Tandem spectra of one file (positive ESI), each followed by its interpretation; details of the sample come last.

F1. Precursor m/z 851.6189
551.504;100  95.086;27[C7H11+]  299.258;21[C18H35O3+]  301.116;19  81.070;19[C6H9+]  300.262;16  109.101;14[C8H13+]  83.086;12[C6H11+]  97.101;12[C7H13+]  84.081;12[C5H10N+]  851.615;9[C44H88N2O11P+ precursor]  301.265;8  85.101;8[C6H13+]  137.133;6[C10H17+]  111.117;6[C8H15+]  123.117;6[C9H15+]  551.418;5  91.905;4  125.133;3  299.228;3  341.896;3  283.108;3
-> Tentatively CCCCCCCCCCCCCCCCC(=O)OCC(COP(=O)(O)OCC(O)COC(=O)C(N)CCCCN)OC(=O)CCCCCCCCCCCCCC or a related isomer (C44H87N2O11P, [M+H]+). A better scan would help confirm this. Eluted at 5.4 min.
Structure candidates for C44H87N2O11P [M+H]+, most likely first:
- CCC(C)CCCCCCCCCCCCC(=O)OCC(COP(=O)(O)OCC(O)COC(=O)C(N)CCCCN)OC(=O)CCCCCCCCCCC(C)CC 21%
- CCCCCCCCCCCCCCCC(=O)OCC(COP(=O)(O)OCC(O)COC(=O)C(N)CCCCN)OC(=O)CCCCCCCCCCCCCCC 12%
- CCCCCCCCCCCCCCCCC(=O)OCC(COP(=O)(O)OCC(O)COC(=O)C(N)CCCCN)OC(=O)CCCCCCCCCCCCCC 9%
- none of these 58%

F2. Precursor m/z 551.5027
551.504;100[C35H67O4+ precursor]  95.086;63[C7H11+]  81.070;39[C6H9+]  109.101;35[C8H13+]  83.086;28[C6H11+]  97.101;21[C7H13+]  85.101;19[C6H13+]  123.117;16[C9H15+]  111.117;12[C8H15+]  91.905;11  151.148;9[C11H19+]  125.133;7[C9H17+]  137.132;7[C10H17+]  235.243;6[C17H31+]  105.070;5[C8H9+]  357.240;5  299.866;5  193.193;5  114.014;4  347.348;4  98.078;4
-> Tentative composition C35H67O4+. Eluted at 5.4 min.

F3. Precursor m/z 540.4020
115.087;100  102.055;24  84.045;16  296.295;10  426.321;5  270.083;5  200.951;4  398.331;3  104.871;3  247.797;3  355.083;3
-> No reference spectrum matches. Candidate ion formulas, none certain: C29H54N3O6+ (80% of fragment height). By mass alone: 115.087 C5H11N2O+, 102.055 C4H8NO2+, 84.045 C4H6NO+. Possible markers: 84.045 (glutamate or glutamine fragment). Eluted at 5.4 min.

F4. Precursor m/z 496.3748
115.087;100[C5H11N2O+]  102.055;17[C4H8NO2+]  84.045;10[C4H6NO+]  382.296;3  97.076;2  226.119;2
-> Tentative composition C27H50N3O5+. Eluted at 5.4 min.

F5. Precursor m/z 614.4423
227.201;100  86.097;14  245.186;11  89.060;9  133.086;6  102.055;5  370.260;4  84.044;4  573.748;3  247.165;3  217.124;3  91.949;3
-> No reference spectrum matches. Formula: undetermined. By mass alone: 89.060 C4H9O2+, 86.097 C5H12N+. Eluted at 5.3 min.

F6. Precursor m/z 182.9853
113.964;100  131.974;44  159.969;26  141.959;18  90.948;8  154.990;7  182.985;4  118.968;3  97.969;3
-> Likely inorganic or metal-containing ion. Eluted at 5.3 min.

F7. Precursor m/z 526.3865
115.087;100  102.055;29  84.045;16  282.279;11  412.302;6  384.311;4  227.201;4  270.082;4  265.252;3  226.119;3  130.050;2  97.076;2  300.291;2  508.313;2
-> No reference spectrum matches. Formula: undetermined. By mass alone: 115.087 C5H11N2O+, 102.055 C4H8NO2+, 84.045 C4H6NO+. Possible markers: 84.045 (glutamate or glutamine fragment). Eluted at 5.3 min.

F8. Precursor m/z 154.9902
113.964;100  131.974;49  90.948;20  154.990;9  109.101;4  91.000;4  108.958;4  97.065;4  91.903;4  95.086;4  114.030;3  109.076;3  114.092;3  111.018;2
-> Likely iron adduct ion: FeC4H7N2O+. Eluted at 5.3 min.

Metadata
Organism: Bacillus subtilis
MS platform: Q Exactive
Study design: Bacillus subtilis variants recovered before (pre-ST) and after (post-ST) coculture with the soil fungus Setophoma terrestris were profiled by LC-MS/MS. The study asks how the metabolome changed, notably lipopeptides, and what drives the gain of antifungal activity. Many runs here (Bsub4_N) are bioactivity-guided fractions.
Title: Bacillus-Fungus interaction IV
